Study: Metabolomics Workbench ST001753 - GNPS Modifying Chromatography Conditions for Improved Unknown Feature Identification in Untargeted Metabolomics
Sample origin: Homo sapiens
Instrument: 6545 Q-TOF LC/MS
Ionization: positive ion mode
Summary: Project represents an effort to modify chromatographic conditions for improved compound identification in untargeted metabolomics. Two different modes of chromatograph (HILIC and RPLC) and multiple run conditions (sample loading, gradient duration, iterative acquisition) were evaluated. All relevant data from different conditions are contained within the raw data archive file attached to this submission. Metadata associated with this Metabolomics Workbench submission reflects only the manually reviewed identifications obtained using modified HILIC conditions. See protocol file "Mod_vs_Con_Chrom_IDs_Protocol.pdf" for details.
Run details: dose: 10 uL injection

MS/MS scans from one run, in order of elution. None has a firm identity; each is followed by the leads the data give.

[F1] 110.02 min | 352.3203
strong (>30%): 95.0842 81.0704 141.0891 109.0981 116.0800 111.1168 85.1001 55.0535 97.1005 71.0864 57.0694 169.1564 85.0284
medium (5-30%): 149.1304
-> Tentative composition C22H42NO2+. Confidence 0.86.
Peak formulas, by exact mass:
  m/z 55.0535 C4H7+
  m/z 57.0694 C4H9+
  m/z 71.0864 C5H11+
  m/z 81.0704 C6H9+
  m/z 85.0284 C4H5O2+
  m/z 85.1001 C6H13+
  m/z 95.0842 C7H11+
  m/z 97.1005 C7H13+
  m/z 111.1168 C8H15+

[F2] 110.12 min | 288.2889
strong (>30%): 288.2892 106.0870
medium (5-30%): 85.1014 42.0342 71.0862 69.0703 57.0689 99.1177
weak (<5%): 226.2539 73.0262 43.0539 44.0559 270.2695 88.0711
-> Tentatively 2-[2-(tridecan-2-ylamino)ethoxy]ethanol, CCCCCCCCCCCC(C)NCCOCCO or a related isomer (C17H37NO2, [M+H]+). Confidence 0.62.
Ranked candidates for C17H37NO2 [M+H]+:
  2-[2-(tridecan-2-ylamino)ethoxy]ethanol, CCCCCCCCCCCC(C)NCCOCCO: 0.62
  something else: 0.38
Peak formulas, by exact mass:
  m/z 42.0342 C2H4N+
  m/z 43.0539 C3H7+
  m/z 57.0689 C4H9+
  m/z 69.0703 C5H9+
  m/z 71.0862 C5H11+
  m/z 85.1014 C6H13+
  m/z 99.1177 C7H15+
  m/z 106.0870 C4H12NO2+
  m/z 226.2539 C15H32N+ (loss of C2H6O2)
  m/z 288.2892 C17H38NO2+ (precursor)

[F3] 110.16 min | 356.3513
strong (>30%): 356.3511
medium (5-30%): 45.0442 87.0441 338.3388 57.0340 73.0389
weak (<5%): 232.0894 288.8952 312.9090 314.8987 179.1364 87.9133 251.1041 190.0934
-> Tentative composition C22H46NO2+.

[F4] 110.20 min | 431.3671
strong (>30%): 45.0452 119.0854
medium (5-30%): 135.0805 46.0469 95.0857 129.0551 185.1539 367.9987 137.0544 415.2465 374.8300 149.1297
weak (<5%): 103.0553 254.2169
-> Small ions: 119.0854 C9H11+, 95.0857 C7H11+.

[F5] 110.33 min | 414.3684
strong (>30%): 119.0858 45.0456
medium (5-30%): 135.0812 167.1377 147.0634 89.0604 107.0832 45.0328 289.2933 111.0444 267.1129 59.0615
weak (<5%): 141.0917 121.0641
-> Small ions: 135.0812 C9H11O+, 119.0858 C9H11+, 89.0604 C4H9O2+, 59.0615 C2H7N2+, 45.0328 C2H5O+. Ranked ion formulas (unconfirmed): C23H48N3O3+, score 0.32.

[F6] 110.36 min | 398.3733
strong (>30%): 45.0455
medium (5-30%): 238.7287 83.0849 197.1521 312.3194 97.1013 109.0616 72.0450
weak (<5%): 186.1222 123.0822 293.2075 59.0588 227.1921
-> Small ions: 97.1013 C7H13+, 83.0849 C6H11+, 72.0450 C3H6NO+. Ranked ion formulas (unconfirmed): C23H48N3O2+, score 0.34.

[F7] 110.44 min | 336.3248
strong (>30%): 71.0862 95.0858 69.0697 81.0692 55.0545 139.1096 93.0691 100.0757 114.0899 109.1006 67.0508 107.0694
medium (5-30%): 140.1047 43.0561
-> A weak lead: FA 22:2 amide, C22H41NO, [M+H]+. Confidence 0.58.
Peak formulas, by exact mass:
  m/z 55.0545 C4H7+
  m/z 69.0697 C5H9+
  m/z 71.0862 C5H11+
  m/z 81.0692 C6H9+
  m/z 93.0691 C7H9+
  m/z 95.0858 C7H11+
  m/z 100.0757 C5H10NO+
  m/z 109.1006 C8H13+

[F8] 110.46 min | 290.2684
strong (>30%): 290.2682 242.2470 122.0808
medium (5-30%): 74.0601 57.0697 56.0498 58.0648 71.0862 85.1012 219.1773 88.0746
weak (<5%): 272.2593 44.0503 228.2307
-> Tentatively N,N-bis(2-hydroxyethyl)dodecan-1-amine oxide, CCCCCCCCCCCC[N+]([O-])(CCO)CCO or a related isomer (C16H35NO3, [M+H]+). Confidence 0.51.
Ranked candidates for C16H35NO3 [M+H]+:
  N,N-bis(2-hydroxyethyl)dodecan-1-amine oxide, CCCCCCCCCCCC[N+]([O-])(CCO)CCO: 0.30
  something else: 0.70
Peak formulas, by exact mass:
  m/z 44.0503 C2H6N+
  m/z 56.0498 C3H6N+
  m/z 57.0697 C4H9+
  m/z 58.0648 C3H8N+
  m/z 71.0862 C5H11+
  m/z 74.0601 C3H8NO+
  m/z 85.1012 C6H13+
  m/z 88.0746 C4H10NO+
  m/z 122.0808 C4H12NO3+
  m/z 228.2307 C14H30NO+ (loss of C2H6O2)
  m/z 242.2470 C15H32NO+ (loss of CH4O2)
  m/z 272.2593 C16H34NO2+ (loss of H2O)
  m/z 290.2682 C16H36NO3+ (precursor)

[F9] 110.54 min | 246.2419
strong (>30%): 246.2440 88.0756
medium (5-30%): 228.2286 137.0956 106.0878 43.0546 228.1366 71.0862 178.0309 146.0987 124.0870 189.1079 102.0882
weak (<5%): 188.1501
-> The ion is C14H32NO2+.

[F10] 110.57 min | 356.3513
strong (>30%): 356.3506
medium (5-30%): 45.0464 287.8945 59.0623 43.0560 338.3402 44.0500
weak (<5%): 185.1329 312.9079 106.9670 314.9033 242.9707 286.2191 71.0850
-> Tentative composition C22H46NO2+. A better scan would help confirm this.

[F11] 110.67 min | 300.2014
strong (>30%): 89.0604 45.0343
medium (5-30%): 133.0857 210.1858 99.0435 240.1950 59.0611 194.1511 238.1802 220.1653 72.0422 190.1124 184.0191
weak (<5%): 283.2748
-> Likely Hexaethylene glycol, OCCOCCOCCOCCOCCOCCO (C12H26O7, [M+NH4]+). Confidence 0.87.
Ranked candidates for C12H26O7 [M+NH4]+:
  Hexaethylene glycol, OCCOCCOCCOCCOCCOCCO: 0.87
  something else: 0.13
Peak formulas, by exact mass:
  m/z 45.0343 C2H5O+
  m/z 89.0604 C4H9O2+ (*CCOCCO)
  m/z 99.0435 C5H7O2+
  m/z 133.0857 C6H13O3+ (*CCOCCOCCO)

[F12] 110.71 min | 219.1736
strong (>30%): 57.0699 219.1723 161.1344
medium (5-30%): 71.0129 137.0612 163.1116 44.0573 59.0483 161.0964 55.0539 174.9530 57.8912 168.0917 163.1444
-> Tentative composition C15H23O+. Confidence 0.74.
Peak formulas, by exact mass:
  m/z 55.0539 C4H7+
  m/z 57.0699 C4H9+
  m/z 59.0483 C3H7O+
  m/z 161.0964 C11H13O+ (loss of C4H10)
  m/z 163.1116 C11H15O+ (loss of C4H8)
  m/z 219.1723 C15H23O+ (precursor)

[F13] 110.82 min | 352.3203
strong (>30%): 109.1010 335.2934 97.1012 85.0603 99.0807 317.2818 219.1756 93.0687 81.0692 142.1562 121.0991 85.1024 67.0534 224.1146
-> Tentative composition C22H42NO2+. Confidence 0.83.
Peak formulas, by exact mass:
  m/z 67.0534 C5H7+
  m/z 81.0692 C6H9+
  m/z 85.1024 C6H13+
  m/z 93.0687 C7H9+
  m/z 97.1012 C7H13+
  m/z 99.0807 C6H11O+
  m/z 109.1010 C8H13+
  m/z 317.2818 C22H37O+ (loss of H2O + NH3)
  m/z 335.2934 C22H39O2+ (loss of NH3)

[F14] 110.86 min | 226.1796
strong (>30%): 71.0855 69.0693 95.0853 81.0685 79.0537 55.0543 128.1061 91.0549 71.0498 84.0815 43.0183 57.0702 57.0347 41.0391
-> Tentative composition C13H24NO2+. Confidence 0.65.
Peak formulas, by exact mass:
  m/z 41.0391 C3H5+
  m/z 43.0183 C2H3O+
  m/z 55.0543 C4H7+
  m/z 57.0347 C3H5O+
  m/z 57.0702 C4H9+
  m/z 69.0693 C5H9+
  m/z 71.0498 C4H7O+
  m/z 71.0855 C5H11+
  m/z 79.0537 C6H7+
  m/z 81.0685 C6H9+
  m/z 84.0815 C5H10N+
  m/z 91.0549 C7H7+
  m/z 95.0853 C7H11+
  m/z 128.1061 C7H14NO+ (loss of C6H10O)

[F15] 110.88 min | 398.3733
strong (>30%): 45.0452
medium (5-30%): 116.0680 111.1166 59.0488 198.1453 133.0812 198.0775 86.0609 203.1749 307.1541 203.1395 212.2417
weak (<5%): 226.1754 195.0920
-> Small ions: 111.1166 C8H15+, 86.0609 C4H8NO+, 59.0488 C3H7O+. Ranked ion formulas (unconfirmed): C23H48N3O2+, score 0.24.

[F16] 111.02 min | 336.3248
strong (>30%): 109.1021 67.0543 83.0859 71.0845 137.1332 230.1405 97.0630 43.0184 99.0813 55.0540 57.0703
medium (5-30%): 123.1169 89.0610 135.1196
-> The ion is C22H42NO+. A better scan would help confirm this. Confidence 0.95.
Peak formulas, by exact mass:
  m/z 43.0184 C2H3O+
  m/z 55.0540 C4H7+
  m/z 57.0703 C4H9+
  m/z 67.0543 C5H7+
  m/z 71.0845 C5H11+
  m/z 83.0859 C6H11+
  m/z 99.0813 C6H11O+
  m/z 109.1021 C8H13+
  m/z 123.1169 C9H15+
  m/z 137.1332 C10H17+

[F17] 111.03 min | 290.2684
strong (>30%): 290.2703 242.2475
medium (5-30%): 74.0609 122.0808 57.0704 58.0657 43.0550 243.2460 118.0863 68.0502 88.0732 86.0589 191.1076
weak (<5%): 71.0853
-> Tentatively N,N-bis(2-hydroxyethyl)dodecan-1-amine oxide, CCCCCCCCCCCC[N+]([O-])(CCO)CCO or a related isomer (C16H35NO3, [M+H]+). Confidence 0.51.
Ranked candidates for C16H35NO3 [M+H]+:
  N,N-bis(2-hydroxyethyl)dodecan-1-amine oxide, CCCCCCCCCCCC[N+]([O-])(CCO)CCO: 0.30
  something else: 0.70
Peak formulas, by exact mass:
  m/z 43.0550 C3H7+
  m/z 57.0704 C4H9+
  m/z 58.0657 C3H8N+
  m/z 68.0502 C4H6N+
  m/z 71.0853 C5H11+
  m/z 74.0609 C3H8NO+
  m/z 86.0589 C4H8NO+
  m/z 118.0863 C5H12NO2+
  m/z 122.0808 C4H12NO3+
  m/z 242.2475 C15H32NO+ (loss of CH4O2)
  m/z 290.2703 C16H36NO3+ (precursor)

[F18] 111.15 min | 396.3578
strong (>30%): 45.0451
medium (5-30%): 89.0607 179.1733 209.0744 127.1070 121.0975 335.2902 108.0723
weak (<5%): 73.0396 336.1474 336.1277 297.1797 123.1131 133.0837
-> Small ions: 89.0607 C4H9O2+. Ranked ion formulas (unconfirmed): C23H46N3O2+, score 0.26.

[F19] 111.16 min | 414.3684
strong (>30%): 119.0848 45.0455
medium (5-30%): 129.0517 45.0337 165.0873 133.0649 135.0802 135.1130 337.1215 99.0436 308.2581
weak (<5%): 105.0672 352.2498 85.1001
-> Small ions: 45.0337 C2H5O+. Ranked ion formulas (unconfirmed): C23H48N3O3+, score 0.49.

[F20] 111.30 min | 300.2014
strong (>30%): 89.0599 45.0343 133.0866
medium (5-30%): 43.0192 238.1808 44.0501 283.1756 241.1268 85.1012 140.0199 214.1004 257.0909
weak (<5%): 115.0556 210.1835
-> Likely Hexaethylene glycol, OCCOCCOCCOCCOCCOCCO (C12H26O7, [M+NH4]+). Confidence 0.88.
Ranked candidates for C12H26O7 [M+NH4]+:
  Hexaethylene glycol, OCCOCCOCCOCCOCCOCCO: 0.88
  something else: 0.12
Peak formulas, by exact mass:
  m/z 45.0343 C2H5O+
  m/z 85.1012 C6H13+
  m/z 89.0599 C4H9O2+ (*CCOCCO)
  m/z 133.0866 C6H13O3+ (*CCOCCOCCO)
  m/z 241.1268 C9H21O7+ (loss of C3H9N)
  m/z 283.1756 C12H27O7+ (loss of NH3)

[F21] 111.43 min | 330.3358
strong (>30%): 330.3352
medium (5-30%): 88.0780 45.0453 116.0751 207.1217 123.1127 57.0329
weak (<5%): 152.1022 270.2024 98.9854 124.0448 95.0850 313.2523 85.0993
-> Tentative composition C20H44NO2+. A better scan would help confirm this.

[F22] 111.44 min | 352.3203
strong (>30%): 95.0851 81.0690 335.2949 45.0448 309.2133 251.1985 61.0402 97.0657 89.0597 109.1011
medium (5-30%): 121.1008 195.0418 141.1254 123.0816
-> Tentative composition C22H42NO2+. Confidence 0.86.
Peak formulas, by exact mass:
  m/z 81.0690 C6H9+
  m/z 95.0851 C7H11+
  m/z 97.0657 C6H9O+
  m/z 109.1011 C8H13+
  m/z 121.1008 C9H13+
  m/z 123.0816 C8H11O+
  m/z 251.1985 C16H27O2+
  m/z 335.2949 C22H39O2+ (loss of NH3)

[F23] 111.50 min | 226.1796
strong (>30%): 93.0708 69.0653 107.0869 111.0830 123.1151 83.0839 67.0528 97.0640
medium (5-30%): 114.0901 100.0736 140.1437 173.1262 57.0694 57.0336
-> Tentative composition C13H24NO2+.

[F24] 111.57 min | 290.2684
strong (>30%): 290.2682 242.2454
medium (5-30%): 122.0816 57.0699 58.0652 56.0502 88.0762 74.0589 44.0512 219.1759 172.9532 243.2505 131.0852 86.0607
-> The ion is C16H36NO3+. Class: Organonitrogen compounds. Confidence 0.99.
Peak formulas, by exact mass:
  m/z 56.0502 C3H6N+
  m/z 57.0699 C4H9+
  m/z 58.0652 C3H8N+
  m/z 74.0589 C3H8NO+
  m/z 86.0607 C4H8NO+
  m/z 88.0762 C4H10NO+
  m/z 122.0816 C4H12NO3+
  m/z 290.2682 C16H36NO3+ (precursor)

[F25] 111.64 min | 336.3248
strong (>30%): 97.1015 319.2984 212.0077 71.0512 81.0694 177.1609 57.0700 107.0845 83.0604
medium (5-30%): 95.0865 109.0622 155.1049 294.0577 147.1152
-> Tentative composition C22H42NO+.

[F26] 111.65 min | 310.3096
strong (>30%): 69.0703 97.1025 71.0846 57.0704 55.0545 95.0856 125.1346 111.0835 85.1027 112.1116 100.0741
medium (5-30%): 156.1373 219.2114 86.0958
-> A weak lead: FA 20:1 amide, C20H39NO, [M+H]+. Confidence 0.53.
Peak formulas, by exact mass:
  m/z 55.0545 C4H7+
  m/z 57.0704 C4H9+
  m/z 69.0703 C5H9+
  m/z 71.0846 C5H11+
  m/z 86.0958 C5H12N+
  m/z 95.0856 C7H11+
  m/z 112.1116 C7H14N+
  m/z 156.1373 C9H18NO+

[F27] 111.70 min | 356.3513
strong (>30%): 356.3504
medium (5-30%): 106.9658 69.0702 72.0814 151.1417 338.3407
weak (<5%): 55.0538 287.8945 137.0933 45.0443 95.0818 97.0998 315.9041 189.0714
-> Tentative composition C22H46NO2+.

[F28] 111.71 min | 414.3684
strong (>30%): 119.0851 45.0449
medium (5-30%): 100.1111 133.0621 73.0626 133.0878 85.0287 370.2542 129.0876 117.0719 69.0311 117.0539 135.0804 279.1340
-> Small ions: 119.0851 C9H11+, 117.0539 C5H9O3+, 100.1111 C6H14N+, 85.0287 C4H5O2+. Ranked ion formulas (unconfirmed): C23H48N3O3+, score 0.31.

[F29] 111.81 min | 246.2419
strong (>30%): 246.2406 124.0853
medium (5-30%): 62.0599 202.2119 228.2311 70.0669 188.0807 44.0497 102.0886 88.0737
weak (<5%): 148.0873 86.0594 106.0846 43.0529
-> C14H32NO2+; most likely C14H31NO2 as [M+H]+. No structure assigned.
